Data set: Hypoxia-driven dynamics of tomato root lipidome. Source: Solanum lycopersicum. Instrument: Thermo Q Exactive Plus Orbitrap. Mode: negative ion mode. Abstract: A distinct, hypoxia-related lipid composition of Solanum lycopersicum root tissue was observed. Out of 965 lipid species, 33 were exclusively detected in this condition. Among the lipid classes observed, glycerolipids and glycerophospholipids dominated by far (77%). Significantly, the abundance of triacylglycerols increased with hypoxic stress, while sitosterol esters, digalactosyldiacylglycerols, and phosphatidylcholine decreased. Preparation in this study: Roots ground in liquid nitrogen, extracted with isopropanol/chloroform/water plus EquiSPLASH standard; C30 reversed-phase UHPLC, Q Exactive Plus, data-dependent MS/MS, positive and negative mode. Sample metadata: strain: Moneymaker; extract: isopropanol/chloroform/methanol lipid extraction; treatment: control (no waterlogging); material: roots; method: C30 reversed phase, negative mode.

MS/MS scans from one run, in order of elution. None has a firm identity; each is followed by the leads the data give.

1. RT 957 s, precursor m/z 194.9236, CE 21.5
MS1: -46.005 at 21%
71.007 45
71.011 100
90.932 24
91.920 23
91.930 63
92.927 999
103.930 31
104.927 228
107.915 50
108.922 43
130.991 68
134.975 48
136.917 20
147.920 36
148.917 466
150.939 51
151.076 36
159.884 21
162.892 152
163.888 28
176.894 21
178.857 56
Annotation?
Reads as inorganic or metal-containing ion. Estimated probability 0.80.

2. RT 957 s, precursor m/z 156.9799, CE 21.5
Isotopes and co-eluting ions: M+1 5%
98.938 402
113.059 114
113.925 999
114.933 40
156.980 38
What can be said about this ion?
Reads as inorganic or metal-containing ion. Estimated probability 0.80.

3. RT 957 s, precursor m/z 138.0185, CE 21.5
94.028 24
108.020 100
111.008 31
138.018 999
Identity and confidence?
Reads as inorganic or metal-containing ion. This scan alone may not settle the call. Estimated probability 0.78.

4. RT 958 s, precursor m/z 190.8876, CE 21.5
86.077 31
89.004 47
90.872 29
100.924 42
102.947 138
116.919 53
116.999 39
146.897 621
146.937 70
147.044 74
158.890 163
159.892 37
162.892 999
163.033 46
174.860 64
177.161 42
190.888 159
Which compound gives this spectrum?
Reads as inorganic or metal-containing ion. Estimated probability 0.80. The spectrum may be mixed.

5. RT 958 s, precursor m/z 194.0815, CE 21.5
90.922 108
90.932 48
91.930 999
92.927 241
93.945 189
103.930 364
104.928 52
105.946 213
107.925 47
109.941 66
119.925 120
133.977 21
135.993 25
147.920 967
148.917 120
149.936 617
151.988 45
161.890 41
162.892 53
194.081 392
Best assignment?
Reads as inorganic or metal-containing ion. Estimated probability 0.80. The spectrum may be mixed.

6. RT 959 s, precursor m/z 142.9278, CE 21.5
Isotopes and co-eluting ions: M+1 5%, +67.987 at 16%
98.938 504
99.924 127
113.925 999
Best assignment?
Reads as inorganic or metal-containing ion. Estimated probability 0.80.

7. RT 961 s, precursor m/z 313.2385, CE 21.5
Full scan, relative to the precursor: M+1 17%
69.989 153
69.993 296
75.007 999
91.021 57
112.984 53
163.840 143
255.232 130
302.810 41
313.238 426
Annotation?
Likely formula C18H34O4 ([M-H]-, ion C18H33O4-). Some main peaks are unassigned, so the spectrum may be mixed.

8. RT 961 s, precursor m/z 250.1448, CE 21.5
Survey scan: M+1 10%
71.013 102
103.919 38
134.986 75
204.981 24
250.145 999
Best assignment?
Reads as inorganic or metal-containing ion. This scan alone may not settle the call. Estimated probability 0.78.

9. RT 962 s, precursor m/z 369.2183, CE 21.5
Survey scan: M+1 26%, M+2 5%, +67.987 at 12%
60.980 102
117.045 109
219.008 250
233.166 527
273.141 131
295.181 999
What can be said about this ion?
Best ion formula, uncertain: C22H29N2O3-. Estimated probability 0.68.
Annotated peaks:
m/z 117.045 C7H5N2-
m/z 233.166 C14H21N2O-
m/z 295.181 C19H23N2O- loss of C3H6O2

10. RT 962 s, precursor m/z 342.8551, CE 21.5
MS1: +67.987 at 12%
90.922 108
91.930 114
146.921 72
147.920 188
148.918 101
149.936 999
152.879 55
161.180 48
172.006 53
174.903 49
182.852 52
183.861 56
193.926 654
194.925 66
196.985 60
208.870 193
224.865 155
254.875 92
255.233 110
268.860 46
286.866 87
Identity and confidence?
Reads as inorganic or metal-containing ion. Estimated probability 0.80.

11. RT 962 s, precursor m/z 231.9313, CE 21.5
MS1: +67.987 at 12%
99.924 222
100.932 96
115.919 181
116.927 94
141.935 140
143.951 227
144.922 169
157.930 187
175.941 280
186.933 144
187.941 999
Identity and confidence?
Reads as inorganic or metal-containing ion. Estimated probability 0.80.

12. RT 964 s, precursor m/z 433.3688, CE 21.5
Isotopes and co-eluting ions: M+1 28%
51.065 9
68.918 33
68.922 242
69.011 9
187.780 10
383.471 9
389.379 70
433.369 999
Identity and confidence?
Best ion formula, uncertain: C28H49O3-.

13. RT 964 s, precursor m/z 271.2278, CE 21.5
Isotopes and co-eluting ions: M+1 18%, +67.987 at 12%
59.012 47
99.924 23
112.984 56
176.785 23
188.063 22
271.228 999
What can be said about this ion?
Best ion formula, uncertain: C16H31O3-.

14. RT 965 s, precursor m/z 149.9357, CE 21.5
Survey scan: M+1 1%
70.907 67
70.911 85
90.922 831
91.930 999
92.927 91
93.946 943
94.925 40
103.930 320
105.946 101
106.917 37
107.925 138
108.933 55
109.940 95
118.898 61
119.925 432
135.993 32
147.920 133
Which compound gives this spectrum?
Reads as inorganic or metal-containing ion. Estimated probability 0.80.

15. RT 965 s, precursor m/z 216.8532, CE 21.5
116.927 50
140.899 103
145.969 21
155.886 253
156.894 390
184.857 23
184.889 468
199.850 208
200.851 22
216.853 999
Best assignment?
Reads as inorganic or metal-containing ion. Estimated probability 0.80.

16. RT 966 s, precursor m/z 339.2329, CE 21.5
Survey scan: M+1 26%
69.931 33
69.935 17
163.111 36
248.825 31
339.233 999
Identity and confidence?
Ion formula C23H31O2-; adduct and structure open. This scan alone may not settle the call.

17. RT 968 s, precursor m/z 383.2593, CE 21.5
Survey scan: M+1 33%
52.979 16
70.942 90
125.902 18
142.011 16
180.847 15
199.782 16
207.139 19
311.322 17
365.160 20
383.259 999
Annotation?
Best ion formula, uncertain: C25H35O3-. This scan alone may not settle the call.

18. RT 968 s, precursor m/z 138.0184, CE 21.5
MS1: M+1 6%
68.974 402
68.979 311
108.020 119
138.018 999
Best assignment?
Reads as inorganic or metal-containing ion. This scan alone may not settle the call. Estimated probability 0.78.

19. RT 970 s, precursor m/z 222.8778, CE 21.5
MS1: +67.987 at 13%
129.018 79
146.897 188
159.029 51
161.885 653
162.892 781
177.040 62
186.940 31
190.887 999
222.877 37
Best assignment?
Reads as inorganic or metal-containing ion. Estimated probability 0.80.

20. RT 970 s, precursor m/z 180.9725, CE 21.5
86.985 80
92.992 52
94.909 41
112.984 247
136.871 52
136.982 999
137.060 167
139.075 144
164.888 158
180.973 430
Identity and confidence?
Reads as inorganic or metal-containing ion. Estimated probability 0.80. The spectrum may be mixed.

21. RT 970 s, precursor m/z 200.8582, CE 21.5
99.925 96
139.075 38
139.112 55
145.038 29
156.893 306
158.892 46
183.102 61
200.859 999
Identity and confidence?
Reads as inorganic or metal-containing ion. Estimated probability 0.80. The spectrum may be mixed.

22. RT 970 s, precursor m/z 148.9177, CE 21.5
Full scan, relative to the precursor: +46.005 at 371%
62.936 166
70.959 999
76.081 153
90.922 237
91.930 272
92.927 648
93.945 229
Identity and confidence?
Reads as inorganic or metal-containing ion. Estimated probability 0.80.
